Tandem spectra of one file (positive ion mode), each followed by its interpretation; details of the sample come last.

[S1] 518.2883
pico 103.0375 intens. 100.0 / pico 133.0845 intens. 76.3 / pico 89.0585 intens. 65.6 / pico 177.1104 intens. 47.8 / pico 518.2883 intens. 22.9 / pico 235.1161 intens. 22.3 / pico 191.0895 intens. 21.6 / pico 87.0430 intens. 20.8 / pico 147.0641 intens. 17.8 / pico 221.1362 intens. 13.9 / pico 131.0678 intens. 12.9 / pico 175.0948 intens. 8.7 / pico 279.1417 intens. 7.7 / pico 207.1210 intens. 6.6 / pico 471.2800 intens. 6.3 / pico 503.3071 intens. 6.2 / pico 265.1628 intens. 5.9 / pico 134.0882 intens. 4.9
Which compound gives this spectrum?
Small ions: 89.0585 C4H9O2+, 87.0430 C4H7O2+. Commonly read as 89.0585 (polyethylene glycol unit), though other structures fit. Eluted at 182 s.

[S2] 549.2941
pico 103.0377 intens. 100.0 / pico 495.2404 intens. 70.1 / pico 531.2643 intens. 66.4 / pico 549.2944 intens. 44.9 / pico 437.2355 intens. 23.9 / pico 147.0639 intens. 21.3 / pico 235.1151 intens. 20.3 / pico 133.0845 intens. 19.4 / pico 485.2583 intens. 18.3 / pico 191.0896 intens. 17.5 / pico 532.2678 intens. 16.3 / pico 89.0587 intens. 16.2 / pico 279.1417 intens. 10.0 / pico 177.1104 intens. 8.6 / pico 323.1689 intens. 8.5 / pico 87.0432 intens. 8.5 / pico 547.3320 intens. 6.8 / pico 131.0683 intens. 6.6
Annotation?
Small ions: 89.0587 C4H9O2+, 87.0432 C4H7O2+. Commonly read as 89.0587 (polyethylene glycol unit), though other structures fit. Eluted at 183 s.

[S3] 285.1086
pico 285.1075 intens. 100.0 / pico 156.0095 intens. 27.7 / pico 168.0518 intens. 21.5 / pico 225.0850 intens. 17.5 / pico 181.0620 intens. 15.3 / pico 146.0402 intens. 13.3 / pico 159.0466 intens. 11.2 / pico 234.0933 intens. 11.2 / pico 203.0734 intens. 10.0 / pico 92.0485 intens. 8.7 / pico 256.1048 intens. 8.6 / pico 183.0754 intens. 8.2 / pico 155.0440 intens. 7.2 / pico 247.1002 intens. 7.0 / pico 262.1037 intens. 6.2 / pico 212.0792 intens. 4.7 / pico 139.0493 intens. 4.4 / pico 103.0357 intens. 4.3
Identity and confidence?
Best ion formula, uncertain: C15H18NaO4+. This scan alone may not settle the call. Eluted at 183 s.

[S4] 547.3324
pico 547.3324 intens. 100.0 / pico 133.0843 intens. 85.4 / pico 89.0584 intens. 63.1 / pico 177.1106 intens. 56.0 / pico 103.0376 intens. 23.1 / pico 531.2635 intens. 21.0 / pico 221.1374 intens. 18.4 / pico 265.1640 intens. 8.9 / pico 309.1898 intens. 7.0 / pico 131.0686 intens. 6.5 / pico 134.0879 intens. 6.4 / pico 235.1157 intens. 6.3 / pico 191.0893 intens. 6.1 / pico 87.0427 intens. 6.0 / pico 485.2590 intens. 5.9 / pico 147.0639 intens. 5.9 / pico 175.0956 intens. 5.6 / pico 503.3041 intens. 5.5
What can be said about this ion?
Best ion formula, uncertain: C24H51O13+. This scan alone may not settle the call. Eluted at 184 s.

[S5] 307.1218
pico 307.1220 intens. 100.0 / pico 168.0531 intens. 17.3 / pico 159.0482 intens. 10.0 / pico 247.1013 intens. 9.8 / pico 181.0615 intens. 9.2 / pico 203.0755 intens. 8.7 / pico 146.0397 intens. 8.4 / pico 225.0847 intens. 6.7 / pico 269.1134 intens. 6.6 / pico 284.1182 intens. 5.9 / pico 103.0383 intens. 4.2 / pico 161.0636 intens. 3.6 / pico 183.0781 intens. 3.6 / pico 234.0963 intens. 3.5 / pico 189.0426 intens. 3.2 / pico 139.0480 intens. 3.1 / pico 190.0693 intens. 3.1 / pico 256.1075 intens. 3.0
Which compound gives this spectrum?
Precursor loses C2H4O2 to 247.1013, C6H10O4 to 161.0636. Small ions: 103.0383 C4H7O3+. Eluted at 187 s.

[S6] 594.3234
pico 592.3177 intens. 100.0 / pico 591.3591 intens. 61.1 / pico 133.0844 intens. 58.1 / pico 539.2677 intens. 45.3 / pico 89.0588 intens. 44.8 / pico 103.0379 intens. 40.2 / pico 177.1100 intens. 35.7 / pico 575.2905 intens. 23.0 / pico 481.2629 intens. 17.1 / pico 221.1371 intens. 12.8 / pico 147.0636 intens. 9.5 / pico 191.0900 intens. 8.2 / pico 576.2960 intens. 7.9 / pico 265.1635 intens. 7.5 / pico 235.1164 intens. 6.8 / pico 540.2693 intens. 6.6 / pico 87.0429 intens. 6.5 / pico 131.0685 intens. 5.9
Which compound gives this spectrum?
Small ions: 103.0379 C4H7O3+, 89.0588 C4H9O2+, 87.0429 C4H7O2+. Commonly read as 89.0588 (polyethylene glycol unit), though other structures fit. Eluted at 189 s.

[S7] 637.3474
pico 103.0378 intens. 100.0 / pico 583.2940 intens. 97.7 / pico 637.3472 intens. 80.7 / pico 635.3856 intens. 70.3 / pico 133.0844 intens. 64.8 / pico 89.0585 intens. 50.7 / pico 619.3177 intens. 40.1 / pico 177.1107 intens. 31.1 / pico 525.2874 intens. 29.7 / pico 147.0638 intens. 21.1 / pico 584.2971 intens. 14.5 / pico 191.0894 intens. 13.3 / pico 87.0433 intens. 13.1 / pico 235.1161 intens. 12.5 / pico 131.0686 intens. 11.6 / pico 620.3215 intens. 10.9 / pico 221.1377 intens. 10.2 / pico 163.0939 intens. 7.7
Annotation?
Small ions: 103.0378 C4H7O3+, 89.0585 C4H9O2+, 87.0433 C4H7O2+. Commonly read as 89.0585 (polyethylene glycol unit), though other structures fit. Eluted at 192 s.

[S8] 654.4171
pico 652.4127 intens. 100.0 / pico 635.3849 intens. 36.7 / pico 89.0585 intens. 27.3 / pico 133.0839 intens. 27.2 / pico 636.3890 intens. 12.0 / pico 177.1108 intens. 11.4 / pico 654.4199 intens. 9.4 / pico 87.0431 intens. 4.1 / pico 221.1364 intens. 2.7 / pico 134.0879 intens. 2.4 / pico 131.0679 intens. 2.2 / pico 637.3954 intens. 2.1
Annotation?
[M+NH4]+ of C28H58O15, probably HO-PEG14-OH, OCCOCCOCCOCCOCCOCCOCCOCCOCCOCCOCCOCCOCCOCCO. What was isolated is the M+2 isotope of that ion. Confidence 0.72. Eluted at 192 s.

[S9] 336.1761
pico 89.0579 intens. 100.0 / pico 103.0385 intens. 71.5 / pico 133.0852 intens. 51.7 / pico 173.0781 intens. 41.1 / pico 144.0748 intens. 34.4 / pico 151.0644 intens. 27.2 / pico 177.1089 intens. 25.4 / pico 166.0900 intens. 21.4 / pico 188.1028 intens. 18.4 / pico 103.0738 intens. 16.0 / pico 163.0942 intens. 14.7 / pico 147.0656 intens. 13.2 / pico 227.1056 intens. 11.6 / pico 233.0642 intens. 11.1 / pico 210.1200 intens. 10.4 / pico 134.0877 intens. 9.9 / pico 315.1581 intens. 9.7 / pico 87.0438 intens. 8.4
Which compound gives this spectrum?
Small ions: 103.0385 C4H7O3+, 87.0438 C4H7O2+. Tentative formulas, best first: C13H26N3O7+ (61% of fragment height). Eluted at 193 s.

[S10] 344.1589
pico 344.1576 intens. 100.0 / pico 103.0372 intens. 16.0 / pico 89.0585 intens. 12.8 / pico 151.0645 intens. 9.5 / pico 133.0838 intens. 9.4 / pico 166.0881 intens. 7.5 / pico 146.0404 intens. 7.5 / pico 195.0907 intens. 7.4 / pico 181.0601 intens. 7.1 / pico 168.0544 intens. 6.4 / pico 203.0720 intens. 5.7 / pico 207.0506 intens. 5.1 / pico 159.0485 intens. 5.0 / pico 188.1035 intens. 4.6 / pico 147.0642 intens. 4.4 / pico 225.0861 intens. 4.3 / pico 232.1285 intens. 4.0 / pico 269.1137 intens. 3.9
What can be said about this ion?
Small ions: 89.0585 C4H9O2+. Commonly read as 89.0585 (polyethylene glycol unit), though other structures fit. Eluted at 194 s.

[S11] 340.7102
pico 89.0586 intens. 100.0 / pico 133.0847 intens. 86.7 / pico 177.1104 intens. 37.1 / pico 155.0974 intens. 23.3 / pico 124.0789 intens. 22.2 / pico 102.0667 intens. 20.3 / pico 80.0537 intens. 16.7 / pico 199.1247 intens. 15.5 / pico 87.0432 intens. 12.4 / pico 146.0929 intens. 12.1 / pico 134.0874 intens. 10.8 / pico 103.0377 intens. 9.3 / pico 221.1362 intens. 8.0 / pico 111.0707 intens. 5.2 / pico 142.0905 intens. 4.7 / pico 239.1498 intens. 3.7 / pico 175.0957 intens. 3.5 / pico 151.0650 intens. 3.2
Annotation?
Small ions: 103.0377 C4H7O3+, 89.0586 C4H9O2+, 87.0432 C4H7O2+. Commonly read as 89.0586 (polyethylene glycol unit), though other structures fit. Eluted at 196 s.

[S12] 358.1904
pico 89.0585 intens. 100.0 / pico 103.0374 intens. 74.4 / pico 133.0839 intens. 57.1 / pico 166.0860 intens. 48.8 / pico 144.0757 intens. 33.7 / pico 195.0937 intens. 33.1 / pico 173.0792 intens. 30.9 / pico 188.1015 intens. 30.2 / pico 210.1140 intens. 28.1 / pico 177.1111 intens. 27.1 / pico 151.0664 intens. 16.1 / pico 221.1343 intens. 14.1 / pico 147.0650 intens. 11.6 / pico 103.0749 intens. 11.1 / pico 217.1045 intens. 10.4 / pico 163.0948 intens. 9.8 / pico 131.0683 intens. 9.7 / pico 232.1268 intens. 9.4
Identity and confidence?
Best ion formula, uncertain: C20H25FN3O2+. Possibly formed in the source. Confidence 0.59. Eluted at 197 s.
Peak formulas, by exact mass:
103.0749: C5H11O2+
144.0757: C5H10N3O2+
151.0664: C8H8FN2+
166.0860: C9H12NO2+
210.1140: C14H14N2+•
221.1343: C14H18FO+

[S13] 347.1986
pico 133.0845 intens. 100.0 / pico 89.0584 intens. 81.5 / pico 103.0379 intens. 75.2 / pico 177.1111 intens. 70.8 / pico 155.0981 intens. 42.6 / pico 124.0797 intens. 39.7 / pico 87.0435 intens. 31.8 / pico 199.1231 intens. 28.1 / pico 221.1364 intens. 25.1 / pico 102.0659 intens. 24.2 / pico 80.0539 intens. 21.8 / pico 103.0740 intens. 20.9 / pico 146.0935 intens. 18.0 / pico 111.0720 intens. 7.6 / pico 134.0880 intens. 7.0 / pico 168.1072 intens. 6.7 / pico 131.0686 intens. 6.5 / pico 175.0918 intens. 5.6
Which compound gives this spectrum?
Probably not a sample metabolite as such: magnesium adduct ion, MgC18H31N2OS+. Confidence 0.64. Eluted at 198 s.

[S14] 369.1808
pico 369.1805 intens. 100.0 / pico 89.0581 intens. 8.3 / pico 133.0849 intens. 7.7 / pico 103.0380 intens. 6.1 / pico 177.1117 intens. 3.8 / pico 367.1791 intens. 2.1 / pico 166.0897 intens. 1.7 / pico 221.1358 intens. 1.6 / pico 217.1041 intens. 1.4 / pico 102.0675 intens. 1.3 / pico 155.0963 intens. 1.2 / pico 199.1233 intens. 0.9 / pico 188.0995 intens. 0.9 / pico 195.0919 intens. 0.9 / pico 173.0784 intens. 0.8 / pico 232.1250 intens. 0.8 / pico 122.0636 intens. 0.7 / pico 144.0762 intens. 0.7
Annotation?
Best ion formula, uncertain: C21H25N2O4+. This scan alone may not settle the call. Confidence 0.81. Eluted at 198 s.
Peak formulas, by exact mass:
103.0380: C4H7O3+
195.0919: C13H11N2+
199.1233: C13H15N2+
369.1805: precursor

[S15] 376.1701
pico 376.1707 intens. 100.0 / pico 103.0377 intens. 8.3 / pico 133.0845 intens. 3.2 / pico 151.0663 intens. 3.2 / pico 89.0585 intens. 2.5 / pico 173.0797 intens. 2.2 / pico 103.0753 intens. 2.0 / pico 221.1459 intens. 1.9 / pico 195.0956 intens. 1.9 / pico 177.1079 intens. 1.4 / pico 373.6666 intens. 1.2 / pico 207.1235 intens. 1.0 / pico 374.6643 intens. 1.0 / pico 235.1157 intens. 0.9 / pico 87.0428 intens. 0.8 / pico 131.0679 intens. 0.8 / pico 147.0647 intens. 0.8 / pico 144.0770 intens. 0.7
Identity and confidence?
Small ions: 89.0585 C4H9O2+, 87.0428 C4H7O2+. Commonly read as 89.0585 (polyethylene glycol unit), though other structures fit. Eluted at 199 s.

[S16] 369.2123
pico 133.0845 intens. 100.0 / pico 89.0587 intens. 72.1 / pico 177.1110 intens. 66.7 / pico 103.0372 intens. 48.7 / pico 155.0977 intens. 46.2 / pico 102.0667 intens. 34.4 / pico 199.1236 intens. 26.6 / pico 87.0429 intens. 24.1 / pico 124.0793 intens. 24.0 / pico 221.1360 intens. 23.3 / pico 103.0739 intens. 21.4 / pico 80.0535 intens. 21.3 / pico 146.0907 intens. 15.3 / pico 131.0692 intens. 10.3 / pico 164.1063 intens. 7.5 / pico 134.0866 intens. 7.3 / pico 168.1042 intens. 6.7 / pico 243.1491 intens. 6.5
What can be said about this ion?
Probably not a sample metabolite as such: magnesium adduct ion, MgC15H36NO5Cl+. Confidence 0.52. Eluted at 201 s.

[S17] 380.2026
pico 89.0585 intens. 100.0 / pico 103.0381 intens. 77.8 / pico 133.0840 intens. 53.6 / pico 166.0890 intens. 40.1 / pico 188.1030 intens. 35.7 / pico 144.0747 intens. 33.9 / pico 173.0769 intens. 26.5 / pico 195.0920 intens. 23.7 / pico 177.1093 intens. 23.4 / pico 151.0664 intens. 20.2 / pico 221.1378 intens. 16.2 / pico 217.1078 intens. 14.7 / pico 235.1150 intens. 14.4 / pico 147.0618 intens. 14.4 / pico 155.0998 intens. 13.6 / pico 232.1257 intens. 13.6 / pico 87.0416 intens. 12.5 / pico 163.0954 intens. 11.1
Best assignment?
Probably not a sample metabolite as such: magnesium adduct ion, MgC17H30N3O5+. Confidence 0.62. Eluted at 201 s.

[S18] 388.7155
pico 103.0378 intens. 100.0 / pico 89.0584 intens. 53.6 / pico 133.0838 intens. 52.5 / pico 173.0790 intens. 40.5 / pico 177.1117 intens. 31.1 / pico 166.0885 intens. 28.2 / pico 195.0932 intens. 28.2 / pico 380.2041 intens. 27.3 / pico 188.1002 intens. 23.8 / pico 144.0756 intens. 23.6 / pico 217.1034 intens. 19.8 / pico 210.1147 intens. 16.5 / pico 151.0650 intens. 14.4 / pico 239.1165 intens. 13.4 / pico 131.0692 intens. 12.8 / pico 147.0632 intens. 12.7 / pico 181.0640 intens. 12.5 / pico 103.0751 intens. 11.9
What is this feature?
Small ions: 144.0756 C5H10N3O2+, 103.0378 C4H7O3+. Eluted at 201 s.

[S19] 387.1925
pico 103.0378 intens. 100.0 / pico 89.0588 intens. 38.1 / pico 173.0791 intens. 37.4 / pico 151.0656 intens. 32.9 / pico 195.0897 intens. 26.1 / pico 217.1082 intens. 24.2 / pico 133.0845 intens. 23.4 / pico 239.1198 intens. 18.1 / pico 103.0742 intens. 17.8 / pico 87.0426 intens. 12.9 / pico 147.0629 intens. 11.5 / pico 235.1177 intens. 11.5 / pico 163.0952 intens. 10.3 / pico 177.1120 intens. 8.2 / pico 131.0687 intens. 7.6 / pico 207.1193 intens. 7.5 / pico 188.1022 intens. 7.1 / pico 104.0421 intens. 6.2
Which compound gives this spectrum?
Probably not a sample metabolite as such: magnesium adduct ion, MgC17H33NO5S+. Confidence 0.57. Eluted at 202 s.

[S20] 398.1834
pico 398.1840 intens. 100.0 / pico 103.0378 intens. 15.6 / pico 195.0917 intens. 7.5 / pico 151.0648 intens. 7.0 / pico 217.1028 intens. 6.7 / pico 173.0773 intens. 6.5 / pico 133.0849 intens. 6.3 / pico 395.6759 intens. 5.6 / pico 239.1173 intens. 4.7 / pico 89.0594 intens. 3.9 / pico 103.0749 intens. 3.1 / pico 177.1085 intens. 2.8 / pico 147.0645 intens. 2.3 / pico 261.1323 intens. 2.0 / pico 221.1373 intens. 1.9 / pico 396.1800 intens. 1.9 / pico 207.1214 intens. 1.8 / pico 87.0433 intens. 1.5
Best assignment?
Probably not a sample metabolite as such: magnesium adduct ion, MgC18H32NO5S+. Confidence 0.53. Eluted at 203 s.

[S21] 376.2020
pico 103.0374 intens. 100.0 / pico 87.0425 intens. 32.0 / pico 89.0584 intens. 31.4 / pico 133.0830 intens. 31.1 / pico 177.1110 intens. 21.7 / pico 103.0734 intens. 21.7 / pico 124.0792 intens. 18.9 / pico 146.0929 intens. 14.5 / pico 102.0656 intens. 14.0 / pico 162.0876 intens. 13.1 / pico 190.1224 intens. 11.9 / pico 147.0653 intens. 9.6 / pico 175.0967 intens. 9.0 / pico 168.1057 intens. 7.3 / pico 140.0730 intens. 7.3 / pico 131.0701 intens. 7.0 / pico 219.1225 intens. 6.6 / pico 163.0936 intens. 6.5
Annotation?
Probably not a sample metabolite as such: magnesium adduct ion, MgC13H33N2O7Na+. Confidence 0.59. Eluted at 203 s.

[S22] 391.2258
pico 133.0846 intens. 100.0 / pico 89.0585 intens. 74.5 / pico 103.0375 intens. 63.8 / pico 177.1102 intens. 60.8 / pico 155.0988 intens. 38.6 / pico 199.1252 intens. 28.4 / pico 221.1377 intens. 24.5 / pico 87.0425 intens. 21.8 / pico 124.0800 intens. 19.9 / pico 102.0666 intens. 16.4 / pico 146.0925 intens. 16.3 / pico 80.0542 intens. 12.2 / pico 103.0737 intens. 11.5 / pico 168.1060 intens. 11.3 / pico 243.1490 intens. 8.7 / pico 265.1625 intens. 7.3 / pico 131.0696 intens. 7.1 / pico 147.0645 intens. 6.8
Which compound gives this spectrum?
Probably not a sample metabolite as such: magnesium adduct ion, MgC14H36N2O7Na+. Confidence 0.58. Eluted at 203 s.

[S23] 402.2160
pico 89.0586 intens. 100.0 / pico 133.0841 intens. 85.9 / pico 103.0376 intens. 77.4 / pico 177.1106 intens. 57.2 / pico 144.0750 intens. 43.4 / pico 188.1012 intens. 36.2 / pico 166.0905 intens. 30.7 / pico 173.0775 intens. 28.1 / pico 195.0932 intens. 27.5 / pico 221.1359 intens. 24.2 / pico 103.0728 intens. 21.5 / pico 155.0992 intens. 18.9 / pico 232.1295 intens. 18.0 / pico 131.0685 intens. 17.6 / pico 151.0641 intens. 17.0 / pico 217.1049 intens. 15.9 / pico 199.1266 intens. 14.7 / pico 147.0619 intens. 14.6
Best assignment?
Probably not a sample metabolite as such: magnesium adduct ion, MgC12H34N4O9+. Confidence 0.68. Eluted at 204 s.

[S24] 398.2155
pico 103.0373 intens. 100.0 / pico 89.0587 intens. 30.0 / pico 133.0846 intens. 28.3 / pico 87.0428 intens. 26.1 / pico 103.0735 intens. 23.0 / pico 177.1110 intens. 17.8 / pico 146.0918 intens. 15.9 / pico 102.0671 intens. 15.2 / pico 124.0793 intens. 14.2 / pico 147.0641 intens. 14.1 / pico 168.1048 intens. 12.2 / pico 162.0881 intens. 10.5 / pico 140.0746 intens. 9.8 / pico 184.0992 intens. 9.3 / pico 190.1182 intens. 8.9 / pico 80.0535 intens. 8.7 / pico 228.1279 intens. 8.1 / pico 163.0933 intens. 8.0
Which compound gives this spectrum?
Probably not a sample metabolite as such: magnesium adduct ion, MgC16H37NO6Cl+. Confidence 0.57. Eluted at 205 s.

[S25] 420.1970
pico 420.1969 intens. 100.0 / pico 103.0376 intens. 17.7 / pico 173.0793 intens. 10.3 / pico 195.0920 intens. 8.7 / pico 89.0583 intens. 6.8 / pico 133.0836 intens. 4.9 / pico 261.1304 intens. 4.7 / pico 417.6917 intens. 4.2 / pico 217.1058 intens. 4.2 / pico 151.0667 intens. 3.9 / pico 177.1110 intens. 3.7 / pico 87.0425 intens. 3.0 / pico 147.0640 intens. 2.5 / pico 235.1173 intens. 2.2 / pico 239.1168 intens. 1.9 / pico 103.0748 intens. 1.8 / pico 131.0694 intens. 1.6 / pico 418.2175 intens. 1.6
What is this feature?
Probably not a sample metabolite as such: magnesium adduct ion, MgC16H33N4O5Cl+. Confidence 0.52. Eluted at 205 s.

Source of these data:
Source: Homo sapiens
Acquired on: maXis
Study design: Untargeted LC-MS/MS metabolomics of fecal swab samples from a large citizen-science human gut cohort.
Material: feces
Clinical group: unhealthy (not otherwise specified)
Extract: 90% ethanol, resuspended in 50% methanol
Project: AmericanGut3K dataset
MassIVE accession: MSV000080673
